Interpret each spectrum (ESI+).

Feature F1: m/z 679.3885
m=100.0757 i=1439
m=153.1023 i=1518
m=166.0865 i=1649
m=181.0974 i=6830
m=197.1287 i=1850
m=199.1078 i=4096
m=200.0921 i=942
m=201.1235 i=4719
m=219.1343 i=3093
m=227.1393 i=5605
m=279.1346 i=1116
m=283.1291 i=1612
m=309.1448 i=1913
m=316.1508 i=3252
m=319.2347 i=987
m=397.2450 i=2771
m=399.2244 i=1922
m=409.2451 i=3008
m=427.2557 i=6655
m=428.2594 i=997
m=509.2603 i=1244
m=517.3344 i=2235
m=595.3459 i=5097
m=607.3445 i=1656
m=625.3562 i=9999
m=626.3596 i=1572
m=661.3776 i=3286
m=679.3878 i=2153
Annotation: Losses from the precursor: H2O to 661.3776, 3 H2O to 625.3562, C6H10O5 to 517.3344. Fragments with one fitting formula: 153.1023 C8H13N2O+, 100.0757 C5H10NO+. RT 2.1 min.

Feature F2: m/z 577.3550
m=102.0913 i=551 <C5H12NO+>
m=161.1286 i=568 <C7H17N2O2+>
m=165.1023 i=489 <C9H13N2O+>
m=166.0862 i=465 <C9H12NO2+>
m=183.1131 i=575 <C9H15N2O2+>
m=189.0871 i=837 <C7H13N2O4+>
m=201.1235 i=7465
m=215.1392 i=519 <C10H19N2O3+>
m=217.0823 i=2038 <C8H13N2O5+>
m=217.1184 i=730 <C9H17N2O4+>
m=219.1342 i=628 <C9H19N2O4+>
m=231.1343 i=1892 <C10H19N2O4+>
m=243.1343 i=9730 <C11H19N2O4+>
m=244.1378 i=647
m=259.1293 i=1399 <C11H19N2O5+>
m=275.1392 i=954 <C15H19N2O3+>
m=299.1242 i=1118
m=317.2193 i=629 <C14H29N4O4+>
m=319.2345 i=2298 <C14H31N4O4+>
m=335.2293 i=3689 <C14H31N4O5+>
m=346.1250 i=1886 <C13H20N3O8+>
m=347.1282 i=530
m=361.2456 i=693 <C16H33N4O5+>
m=377.2404 i=758 <C16H33N4O6+>
m=401.2404 i=633 <C18H33N4O6+>
m=443.2512 i=1191 <C20H35N4O7+>
m=459.2447 i=1274 <C20H35N4O8+>
m=577.3562 i=9999 <precursor>
Annotation: [M+H]+ of C25H48N6O9; a weak lead is CC(=O)N(O)CCCCCNC(=O)CCC(=O)N(O)CCCCCNC(=O)CCC(=O)NCCCCCN(O)O or something close to it. Class: Fatty Acyls. RT 2.1 min.
Structure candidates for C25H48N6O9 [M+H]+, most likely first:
  CC(=O)N(O)CCCCCNC(=O)CCC(=O)N(O)CCCCCNC(=O)CCC(=O)N(O)CCCC(O)CN (in silico) 0.07
  CC(=O)N(O)CCCCCNC(=O)CCC(=O)N(O)CCCCCNC(=O)CCC(=O)NCCCCCN(O)O 0.07
  CC(=O)N(O)CCCCCNC(=O)CCC(=O)N(O)CCCCCNC(=O)C(O)CC(=O)N(O)CCCCCN (in silico) 0.03
  not listed 0.83

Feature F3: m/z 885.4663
m=102.0913 i=504 <C5H12NO+>
m=144.1020 i=333
m=165.1023 i=350
m=197.1283 i=511 <C10H17N2O2+>
m=201.1235 i=4480
m=227.1392 i=1806 <C11H19N2O3+>
m=243.1342 i=9999 <C11H19N2O4+>
m=244.1372 i=448
m=309.1443 i=740 <C15H21N2O5+>
m=361.2450 i=605 <C16H33N4O5+>
m=397.2459 i=1097 <C19H33N4O5+>
m=401.2401 i=873
m=407.2027 i=352
m=409.2448 i=1323
m=427.2553 i=3071
m=428.2586 i=438
m=443.2507 i=2678
m=561.3623 i=867 <C25H49N6O8+>
m=639.3715 i=1882 <C29H55N2O13+>
m=651.3705 i=704 <C30H55N2O13+>
m=669.3822 i=5288 <C30H57N2O14+>
m=670.3857 i=1247
m=705.4022 i=471
m=813.4257 i=881
m=831.4351 i=1854 <C37H63N6O15+ (loss of 3 H2O)>
m=832.4375 i=397
m=849.4437 i=499 <C37H65N6O16+ (loss of 2 H2O)>
m=867.4577 i=898 <C37H67N6O17+ (loss of H2O)>
Annotation: Ion C37H69N6O18+, likely [M+H]+ of C37H68N6O18; structure open. RT 2.2 min.
Structure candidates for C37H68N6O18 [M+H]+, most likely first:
  CC(=O)N(O)CCCCCNC(=O)CCC(=O)N(O)CCCCCNC(=O)CCC(=O)N(O)CCCCCNCC1(O)OC(CO)C(OC2OC(CO)C(O)C(O)C2O)C1O (in silico) 0.10
  CC(=O)N(O)CCCCCNC(=O)CCC(=O)N(O)CCCCCNC(=O)CCC(=O)N(O)CCCCCNCC1(O)OC(CO)C(O)C1OC1OC(CO)C(O)C(O)C1O (in silico) 0.03
  not listed 0.87

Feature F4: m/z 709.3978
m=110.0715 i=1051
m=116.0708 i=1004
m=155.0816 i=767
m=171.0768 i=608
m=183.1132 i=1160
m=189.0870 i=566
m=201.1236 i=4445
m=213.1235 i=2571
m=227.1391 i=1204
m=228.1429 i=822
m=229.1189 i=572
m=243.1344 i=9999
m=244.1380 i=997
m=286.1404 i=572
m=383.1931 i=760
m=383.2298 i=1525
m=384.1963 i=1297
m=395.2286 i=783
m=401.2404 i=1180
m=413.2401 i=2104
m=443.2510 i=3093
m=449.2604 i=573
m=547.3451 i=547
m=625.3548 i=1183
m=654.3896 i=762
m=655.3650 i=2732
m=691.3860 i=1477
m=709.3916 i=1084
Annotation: Losses from the precursor: H2O to 691.3860, 3 H2O to 655.3650. Fragments with one fitting formula: 171.0768 C7H11N2O3+, 155.0816 C7H11N2O2+, 116.0708 C5H10NO2+, 110.0715 C5H8N3+. RT 2.2 min.

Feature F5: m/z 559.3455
m=102.0915 i=593 <C5H12NO+>
m=110.0715 i=848 <C5H8N3+>
m=116.0707 i=1449 <C5H10NO2+>
m=129.1022 i=1210 <C6H13N2O+>
m=130.0864 i=489 <C6H12NO2+>
m=142.0865 i=548 <C7H12NO2+>
m=165.1024 i=509 <C9H13N2O+>
m=166.0867 i=1517 <C9H12NO2+>
m=183.1131 i=689 <C9H15N2O2+>
m=184.0970 i=2289 <C9H14NO3+>
m=197.1287 i=576 <C10H17N2O2+>
m=199.1078 i=4238 <C9H15N2O3+>
m=201.1235 i=7504
m=215.1390 i=885 <C10H19N2O3+>
m=229.1551 i=558 <C11H21N2O3+>
m=241.1186 i=8993 <C11H17N2O4+>
m=242.1218 i=753
m=243.1342 i=6865 <C11H19N2O4+>
m=283.1295 i=1076
m=317.2188 i=4492 <C14H29N4O4+>
m=318.2224 i=498
m=319.2344 i=4287 <C14H31N4O4+>
m=359.2285 i=933 <C16H31N4O5+>
m=377.2404 i=1226 <C16H33N4O6+>
m=399.2250 i=534 <C18H31N4O6+>
m=401.2403 i=629 <C18H33N4O6+>
m=441.2352 i=1395 <C20H33N4O7+>
m=559.3458 i=9999 <precursor>
Annotation: [M+H]+ of C25H46N6O8; a weak lead is CC(=O)N(O)CCCCCNC(=O)CCC(=O)N(O)CCCCCNC(=O)CCC(=O)NCCCCNC=O or something close to it. Class: Fatty Acyls. RT 2.2 min.
Structure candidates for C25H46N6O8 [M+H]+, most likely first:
  CC(=O)N(O)CCCCCNC(=O)CCC(=O)N(O)CCCCCNC(=O)CCC(=O)N(O)CCCC=CN (in silico) 0.06
  CC(=O)N(O)CCCCCNC(=O)CCC(=O)N(O)CCCCCNC(=O)CCC(=O)NCCCCNC=O 0.04
  not listed 0.90

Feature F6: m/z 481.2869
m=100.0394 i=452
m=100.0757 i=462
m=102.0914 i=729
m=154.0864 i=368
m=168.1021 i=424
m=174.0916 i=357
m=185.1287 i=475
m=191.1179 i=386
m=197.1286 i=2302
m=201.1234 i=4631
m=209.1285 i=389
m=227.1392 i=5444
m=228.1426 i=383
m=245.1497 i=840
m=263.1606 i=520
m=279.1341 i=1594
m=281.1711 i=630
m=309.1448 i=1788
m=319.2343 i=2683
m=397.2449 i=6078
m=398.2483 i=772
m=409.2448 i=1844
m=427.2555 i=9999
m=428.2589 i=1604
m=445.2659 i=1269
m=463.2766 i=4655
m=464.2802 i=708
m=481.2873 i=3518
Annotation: Candidate ion formulas, none certain: C20H41N4O9+, score 0.47. Losses from the precursor: H2O to 463.2766, 2 H2O to 445.2659, 3 H2O to 427.2555, C6H10O5 to 319.2343. Fragments with one fitting formula: 102.0914 C5H12NO+. RT 2.2 min.

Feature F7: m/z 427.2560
m=100.0394 i=1434 <C4H6NO2+>
m=102.0915 i=2282 <C5H12NO+>
m=110.0714 i=1599 <C5H8N3+>
m=116.0707 i=4528 <C5H10NO2+>
m=120.0810 i=1548 <C8H10N+>
m=129.1022 i=1204 <C6H13N2O+>
m=130.0866 i=1712 <C6H12NO2+>
m=144.1022 i=2149 <C7H14NO2+>
m=154.0865 i=1833 <C8H12NO2+>
m=156.0770 i=1177 <C6H10N3O2+>
m=165.1023 i=1191 <C9H13N2O+>
m=179.0814 i=881 <C9H11N2O2+>
m=183.1130 i=917 <C9H15N2O2+>
m=197.0925 i=1808 <C9H13N2O3+>
m=197.1282 i=1146 <C10H17N2O2+>
m=201.1235 i=9999
m=202.1268 i=841
m=209.1285 i=1133 <C11H17N2O2+>
m=211.1442 i=1499 <C11H19N2O2+>
m=217.1184 i=1109 <C9H17N2O4+>
m=227.1393 i=8319 <C11H19N2O3+>
m=239.1400 i=1263 <C12H19N2O3+>
m=243.1341 i=3703 <C11H19N2O4+>
m=309.1447 i=2817 <C15H21N2O5+>
m=368.2189 i=1848 <C18H30N3O5+ (loss of C2H5NO)>
m=390.1758 i=1804
m=409.2448 i=2413 <C20H33N4O5+ (loss of H2O)>
m=427.2546 i=8197 <precursor>
Annotation: Ion C20H35N4O6+, likely [M+H]+ of C20H34N4O6; structure open. A better scan would help confirm this. RT 2.2 min.

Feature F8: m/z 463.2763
m=102.0915 i=1863 <C5H12NO+>
m=110.0714 i=1479 <C5H8N3+>
m=116.0707 i=2004 <C5H10NO2+>
m=120.0811 i=1376 <C8H10N+>
m=129.1023 i=1279 <C6H13N2O+>
m=168.1019 i=1778 <C9H14NO2+>
m=185.1286 i=2307 <C9H17N2O2+>
m=197.1286 i=5112 <C10H17N2O2+>
m=201.1236 i=7851
m=202.1268 i=1067
m=215.1394 i=1059 <C10H19N2O3+>
m=227.1030 i=1116 <C10H15N2O4+>
m=227.1393 i=8437 <C11H19N2O3+>
m=243.1338 i=1457 <C11H19N2O4+>
m=263.1391 i=1273
m=279.1342 i=2795
m=304.1661 i=1518 <C18H24O4+•>
m=309.1447 i=3486
m=319.2343 i=1661 <C14H31N4O4+>
m=345.1660 i=1196 <C15H25N2O7+>
m=350.1704 i=1233 <C17H24N3O5+>
m=397.2451 i=6782 <C19H33N4O5+ (loss of CH6O3)>
m=400.1874 i=1644
m=409.2455 i=2286 <C20H33N4O5+ (loss of 3 H2O)>
m=418.1974 i=1056
m=427.2556 i=9999 <C20H35N4O6+ (loss of 2 H2O)>
m=428.2585 i=1643
m=463.2766 i=4416 <precursor>
Annotation: Ion C20H39N4O8+, likely [M+H]+ of C20H38N4O8; structure open. A better scan would help confirm this. RT 2.3 min.

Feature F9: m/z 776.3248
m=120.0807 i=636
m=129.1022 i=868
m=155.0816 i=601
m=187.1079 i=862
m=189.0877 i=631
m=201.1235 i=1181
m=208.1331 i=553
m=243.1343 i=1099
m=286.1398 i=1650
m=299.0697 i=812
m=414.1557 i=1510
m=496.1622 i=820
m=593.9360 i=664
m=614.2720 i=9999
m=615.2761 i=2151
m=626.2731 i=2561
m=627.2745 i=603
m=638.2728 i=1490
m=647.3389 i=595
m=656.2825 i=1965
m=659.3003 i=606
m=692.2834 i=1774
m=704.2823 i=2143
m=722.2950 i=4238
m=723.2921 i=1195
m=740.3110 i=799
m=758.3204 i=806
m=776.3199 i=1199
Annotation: Losses from the precursor: 3 H2O to 722.2950, C6H10O5 to 614.2720. Fragments with one fitting formula: 155.0816 C7H11N2O2+, 129.1022 C6H13N2O+, 120.0807 C8H10N+. RT 2.3 min.

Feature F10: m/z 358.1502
m=103.0390 i=3728 <C4H7O3+>
m=116.0707 i=5932 <C5H10NO2+>
m=118.0862 i=2364 <C5H12NO2+>
m=129.1023 i=2201
m=132.1019 i=2522 <C6H14NO2+>
m=155.1180 i=2189
m=156.1022 i=2678 <C8H14NO2+>
m=183.1492 i=3056
m=185.1284 i=1732
m=192.1019 i=2209 <C11H14NO2+>
m=194.1176 i=6459 <C11H16NO2+>
m=197.1285 i=2783
m=199.1079 i=1771
m=201.1234 i=8129
m=213.1235 i=9452
m=215.1397 i=1998
m=220.0968 i=2469 <C12H14NO3+>
m=238.1076 i=9999 <C12H16NO4+>
m=241.1185 i=3708
m=243.1340 i=1572
m=245.1138 i=2917
m=258.0764 i=4624 <C14H12NO4+>
m=259.0802 i=1521
m=312.1440 i=1957 <C15H22NO6+ (loss of CH2O2)>
m=312.1921 i=3984
m=314.1604 i=1572 <C15H24NO6+ (loss of CO2)>
m=314.1867 i=1874
m=358.1494 i=6254 <precursor>
Annotation: Composition C16H24NO8+; not identified further. A better scan would help confirm this. RT 2.3 min.

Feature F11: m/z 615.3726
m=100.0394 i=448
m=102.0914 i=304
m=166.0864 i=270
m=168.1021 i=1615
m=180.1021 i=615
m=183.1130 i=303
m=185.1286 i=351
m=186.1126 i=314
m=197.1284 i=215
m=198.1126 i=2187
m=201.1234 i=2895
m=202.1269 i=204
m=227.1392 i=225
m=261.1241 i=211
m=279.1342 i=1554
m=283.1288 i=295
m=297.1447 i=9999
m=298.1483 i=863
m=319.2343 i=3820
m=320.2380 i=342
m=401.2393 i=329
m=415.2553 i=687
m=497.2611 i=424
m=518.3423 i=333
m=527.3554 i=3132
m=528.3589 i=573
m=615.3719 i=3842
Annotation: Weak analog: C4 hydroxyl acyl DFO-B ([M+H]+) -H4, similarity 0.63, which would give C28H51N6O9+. RT 2.3 min.

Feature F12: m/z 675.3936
m=128.1071 i=580 <C7H14NO+>
m=185.1287 i=912 <C9H17N2O2+>
m=201.1235 i=2106
m=227.1393 i=9999 <C11H19N2O3+>
m=228.1428 i=607
m=233.1502 i=511
m=243.1343 i=2069 <C11H19N2O4+>
m=243.1704 i=378
m=249.1448 i=1842 <C10H21N2O5+>
m=297.1448 i=338
m=303.2394 i=1456 <C14H31N4O3+>
m=315.1559 i=423
m=319.2340 i=857 <C14H31N4O4+>
m=329.2554 i=692 <C16H33N4O3+>
m=343.2702 i=711 <C17H35N4O3+>
m=345.2500 i=621 <C16H33N4O4+>
m=359.2652 i=397
m=361.2444 i=1021 <C16H33N4O5+>
m=385.2443 i=362
m=427.2560 i=898 <C20H35N4O6+>
m=433.2661 i=8144 <C19H37N4O7+>
m=434.2690 i=1058
m=443.2870 i=737
m=449.2611 i=4533 <C19H37N4O8+>
m=450.2643 i=533
m=515.2714 i=345
m=571.3820 i=363
m=675.3936 i=1266 <precursor>
Annotation: Ion C30H55N6O11+, likely [M+H]+ of C30H54N6O11; structure open. RT 2.4 min.

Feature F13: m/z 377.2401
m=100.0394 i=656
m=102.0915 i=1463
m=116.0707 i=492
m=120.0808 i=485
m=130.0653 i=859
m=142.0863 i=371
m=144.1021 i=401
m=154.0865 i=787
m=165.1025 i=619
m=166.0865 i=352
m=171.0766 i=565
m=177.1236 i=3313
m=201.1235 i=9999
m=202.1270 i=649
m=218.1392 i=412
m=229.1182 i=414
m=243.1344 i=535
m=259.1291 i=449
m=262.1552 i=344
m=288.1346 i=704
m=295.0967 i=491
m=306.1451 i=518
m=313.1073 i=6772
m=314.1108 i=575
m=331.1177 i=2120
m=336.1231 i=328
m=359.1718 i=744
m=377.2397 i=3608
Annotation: Fragments with one fitting formula: 171.0766 C7H11N2O3+, 165.1025 C9H13N2O+, 154.0865 C8H12NO2+, 130.0653 C9H8N+, 102.0915 C5H12NO+, 100.0394 C4H6NO2+. RT 2.4 min.

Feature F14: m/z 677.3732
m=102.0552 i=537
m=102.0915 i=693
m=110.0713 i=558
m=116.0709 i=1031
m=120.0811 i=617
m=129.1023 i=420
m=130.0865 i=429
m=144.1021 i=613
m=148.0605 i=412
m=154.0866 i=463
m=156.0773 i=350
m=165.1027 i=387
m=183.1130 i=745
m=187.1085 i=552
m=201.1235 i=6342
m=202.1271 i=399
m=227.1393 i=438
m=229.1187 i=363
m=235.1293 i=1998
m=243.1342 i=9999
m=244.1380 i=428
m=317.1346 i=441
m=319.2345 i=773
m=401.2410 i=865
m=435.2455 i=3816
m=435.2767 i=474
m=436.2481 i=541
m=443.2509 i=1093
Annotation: Candidate ion formulas, none certain: C29H53N6O12+, score 0.09. Fragments with one fitting formula: 144.1021 C7H14NO2+, 120.0811 C8H10N+, 116.0709 C5H10NO2+, 110.0713 C5H8N3+, 102.0915 C5H12NO+, 102.0552 C4H8NO2+. RT 2.4 min.

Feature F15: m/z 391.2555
m=100.0394 i=843 <C4H6NO2+>
m=102.0915 i=3488 <C5H12NO+>
m=112.0758 i=2510 <C6H10NO+>
m=116.0708 i=1113 <C5H10NO2+>
m=120.0810 i=3559 <C8H10N+>
m=138.0917 i=496 <C8H12NO+>
m=144.1021 i=737 <C7H14NO2+>
m=148.0607 i=379
m=149.0236 i=1033 <C8H5O3+>
m=154.0864 i=744 <C8H12NO2+>
m=156.1022 i=661 <C8H14NO2+>
m=165.1025 i=897 <C9H13N2O+>
m=166.0865 i=2320 <C9H12NO2+>
m=191.1392 i=6142 <C8H19N2O3+>
m=198.1125 i=400
m=201.1236 i=9999
m=202.1273 i=808
m=216.1233 i=997 <C10H18NO4+>
m=222.1491 i=584
m=229.1552 i=1903 <C11H21N2O3+>
m=240.1599 i=1529 <C13H22NO3+>
m=241.1192 i=456
m=243.1343 i=1426 <C11H19N2O4+>
m=271.1656 i=3767 <C13H23N2O4+>
m=272.1692 i=431
m=355.1867 i=2690
m=374.1696 i=433
m=391.2557 i=4250 <precursor>
Annotation: Tentative composition C17H35N4O6+. Possibly formed in the source. RT 2.4 min.

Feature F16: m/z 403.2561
m=100.0393 i=369
m=102.0915 i=1186 <C5H12NO+>
m=110.0713 i=247
m=116.0707 i=1600 <C5H10NO2+>
m=120.0809 i=458 <C8H10N+>
m=129.1022 i=254
m=130.0863 i=333
m=132.1020 i=431 <C6H14NO2+>
m=144.1020 i=998 <C7H14NO2+>
m=154.0863 i=333
m=161.1286 i=534 <C7H17N2O2+>
m=165.1027 i=630 <C9H13N2O+>
m=166.0862 i=232
m=175.1190 i=237
m=181.0973 i=250
m=185.1649 i=243
m=201.1235 i=6288
m=202.1277 i=453
m=211.1443 i=3496 <C11H19N2O2+>
m=225.1236 i=337
m=243.1342 i=9999 <C11H19N2O4+>
m=244.1377 i=706
m=309.1234 i=239
m=311.1606 i=607 <C15H23N2O5+ (loss of C3H12N2O)>
m=327.1346 i=668
m=351.1343 i=365
m=358.1763 i=264
m=363.0404 i=316
Annotation: Ion C18H35N4O6+, likely [M+H]+ of C18H34N4O6; structure open. Class: Polypeptides. A better scan would help confirm this. RT 2.5 min.

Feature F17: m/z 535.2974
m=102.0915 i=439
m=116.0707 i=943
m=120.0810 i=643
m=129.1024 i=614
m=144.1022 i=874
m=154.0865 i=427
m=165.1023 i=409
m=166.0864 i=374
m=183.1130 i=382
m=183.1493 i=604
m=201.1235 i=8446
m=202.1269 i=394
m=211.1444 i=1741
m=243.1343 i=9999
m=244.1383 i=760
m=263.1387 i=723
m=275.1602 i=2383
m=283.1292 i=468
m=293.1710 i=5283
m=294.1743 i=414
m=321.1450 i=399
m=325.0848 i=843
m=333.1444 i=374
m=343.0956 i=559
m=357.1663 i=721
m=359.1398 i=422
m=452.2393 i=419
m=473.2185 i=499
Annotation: Candidate ion formulas, none certain: C23H43N4O10+, score 0.23. Fragments with one fitting formula: 144.1022 C7H14NO2+, 129.1024 C6H13N2O+, 120.0810 C8H10N+, 116.0707 C5H10NO2+. RT 2.5 min.

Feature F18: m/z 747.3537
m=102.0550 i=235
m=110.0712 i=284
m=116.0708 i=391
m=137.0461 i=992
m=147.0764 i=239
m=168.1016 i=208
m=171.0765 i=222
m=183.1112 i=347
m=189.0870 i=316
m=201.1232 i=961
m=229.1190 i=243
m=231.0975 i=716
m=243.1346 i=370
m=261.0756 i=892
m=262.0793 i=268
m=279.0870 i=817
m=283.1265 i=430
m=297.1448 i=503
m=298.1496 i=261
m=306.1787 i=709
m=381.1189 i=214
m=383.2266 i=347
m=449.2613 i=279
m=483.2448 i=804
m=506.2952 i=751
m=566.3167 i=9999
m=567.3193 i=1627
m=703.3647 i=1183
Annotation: Losses from the precursor: CO2 to 703.3647. Fragments with one fitting formula: 137.0461 C5H5N4O+. RT 2.6 min.

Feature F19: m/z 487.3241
m=102.0914 i=101 <C5H12NO+>
m=110.0714 i=118 <C5H8N3+>
m=116.0707 i=254 <C5H10NO2+>
m=120.0809 i=212 <C8H10N+>
m=129.1022 i=191 <C6H13N2O+>
m=132.1021 i=109 <C6H14NO2+>
m=142.0865 i=133 <C7H12NO2+>
m=156.1135 i=126 <C7H14N3O+>
m=160.0971 i=368 <C7H14NO3+>
m=185.0921 i=116 <C8H13N2O3+>
m=201.1234 i=330
m=202.1188 i=1039 <C8H16N3O3+>
m=213.0871 i=93 <C9H13N2O4+>
m=229.1551 i=103 <C11H21N2O3+>
m=236.0918 i=97 <C12H14NO4+>
m=243.1339 i=269 <C11H19N2O4+>
m=244.0932 i=295 <C9H14N3O5+>
m=272.1971 i=92 <C13H26N3O3+>
m=280.1663 i=164 <C14H22N3O3+>
m=298.1761 i=174 <C14H24N3O4+>
m=315.2031 i=748 <C14H27N4O4+>
m=316.2062 i=85
m=407.2088 i=133
m=425.2179 i=225
m=426.2723 i=95 <C20H36N5O5+ (loss of C2H7NO)>
m=445.3019 i=95 <C21H41N4O6+ (loss of CH2N2)>
m=453.2714 i=119
m=487.3245 i=9999 <precursor>
Annotation: Ion C22H43N6O6+, likely [M+H]+ of C22H42N6O6; structure open. A better scan would help confirm this. RT 2.6 min.

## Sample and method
Organism or sample type: Streptomyces sp. BK340
Instrument: Q Exactive
Strain: Streptomyces sp. BK340
Medium: R2A
Method: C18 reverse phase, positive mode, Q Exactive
Extract: methanol-water (1:1)
Material: culture supernatant
Dataset: Populus trees 153 microbial isolates
